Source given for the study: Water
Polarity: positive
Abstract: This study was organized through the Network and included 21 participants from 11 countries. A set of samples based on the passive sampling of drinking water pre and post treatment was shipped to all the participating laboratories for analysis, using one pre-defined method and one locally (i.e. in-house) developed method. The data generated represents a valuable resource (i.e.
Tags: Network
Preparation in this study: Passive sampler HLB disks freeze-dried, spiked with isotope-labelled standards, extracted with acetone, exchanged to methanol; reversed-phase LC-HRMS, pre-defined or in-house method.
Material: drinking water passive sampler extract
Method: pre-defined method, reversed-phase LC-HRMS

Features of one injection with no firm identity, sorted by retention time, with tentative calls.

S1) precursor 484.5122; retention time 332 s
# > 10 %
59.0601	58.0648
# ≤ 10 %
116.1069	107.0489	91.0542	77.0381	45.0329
Low-mass fragments fit 116.1069 C6H14NO+, 91.0542 C7H7+, 59.0601 C2H7N2+, 58.0648 C3H8N+.

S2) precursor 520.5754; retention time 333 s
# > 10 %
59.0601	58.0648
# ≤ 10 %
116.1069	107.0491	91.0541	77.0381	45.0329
Low-mass fragments fit 116.1069 C6H14NO+, 91.0541 C7H7+, 59.0601 C2H7N2+, 58.0648 C3H8N+.

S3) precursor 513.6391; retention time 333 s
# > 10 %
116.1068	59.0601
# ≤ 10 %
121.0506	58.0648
Low-mass fragments fit 116.1068 C6H14NO+, 59.0601 C2H7N2+, 58.0648 C3H8N+.

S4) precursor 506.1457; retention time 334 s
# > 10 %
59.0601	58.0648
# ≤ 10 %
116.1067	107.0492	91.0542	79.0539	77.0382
Low-mass fragments fit 91.0542 C7H7+, 77.0382 C6H5+, 59.0601 C2H7N2+, 58.0648 C3H8N+. Candidate ion formulas, none certain: C15H28N3O16+, score 0.13.

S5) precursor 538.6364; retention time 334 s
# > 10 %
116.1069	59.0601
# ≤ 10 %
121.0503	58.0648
Low-mass fragments fit 116.1069 C6H14NO+, 59.0601 C2H7N2+, 58.0648 C3H8N+.

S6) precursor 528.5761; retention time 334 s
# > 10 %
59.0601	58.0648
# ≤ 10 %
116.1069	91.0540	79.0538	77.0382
Low-mass fragments fit 116.1069 C6H14NO+, 91.0540 C7H7+, 77.0382 C6H5+, 59.0601 C2H7N2+, 58.0648 C3H8N+.

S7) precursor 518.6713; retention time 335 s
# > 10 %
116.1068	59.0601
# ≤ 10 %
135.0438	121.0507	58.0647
Low-mass fragments fit 116.1068 C6H14NO+, 59.0601 C2H7N2+, 58.0647 C3H8N+.

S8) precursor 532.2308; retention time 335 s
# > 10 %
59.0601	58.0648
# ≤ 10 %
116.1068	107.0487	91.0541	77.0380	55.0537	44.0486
Low-mass fragments fit 116.1068 C6H14NO+, 91.0541 C7H7+, 59.0601 C2H7N2+, 58.0648 C3H8N+.

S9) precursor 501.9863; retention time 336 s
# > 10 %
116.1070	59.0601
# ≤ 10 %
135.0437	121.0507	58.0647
Low-mass fragments fit 116.1070 C6H14NO+, 59.0601 C2H7N2+, 58.0647 C3H8N+.

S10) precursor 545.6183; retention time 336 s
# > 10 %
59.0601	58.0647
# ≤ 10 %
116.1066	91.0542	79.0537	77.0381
Low-mass fragments fit 91.0542 C7H7+, 59.0601 C2H7N2+.

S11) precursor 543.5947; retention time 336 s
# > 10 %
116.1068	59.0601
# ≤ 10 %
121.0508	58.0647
Low-mass fragments fit 116.1068 C6H14NO+, 59.0601 C2H7N2+.

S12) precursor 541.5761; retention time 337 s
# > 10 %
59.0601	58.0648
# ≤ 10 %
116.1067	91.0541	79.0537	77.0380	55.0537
Low-mass fragments fit 91.0541 C7H7+, 59.0601 C2H7N2+, 58.0648 C3H8N+.

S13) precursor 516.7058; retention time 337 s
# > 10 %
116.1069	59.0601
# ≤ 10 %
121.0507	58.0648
Low-mass fragments fit 116.1069 C6H14NO+, 59.0601 C2H7N2+, 58.0648 C3H8N+.

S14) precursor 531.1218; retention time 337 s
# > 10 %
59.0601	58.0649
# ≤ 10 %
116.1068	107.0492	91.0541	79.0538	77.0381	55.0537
Low-mass fragments fit 91.0541 C7H7+, 59.0601 C2H7N2+, 58.0649 C3H8N+.

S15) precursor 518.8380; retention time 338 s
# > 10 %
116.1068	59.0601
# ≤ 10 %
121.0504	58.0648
Low-mass fragments fit 116.1068 C6H14NO+, 59.0601 C2H7N2+, 58.0648 C3H8N+.
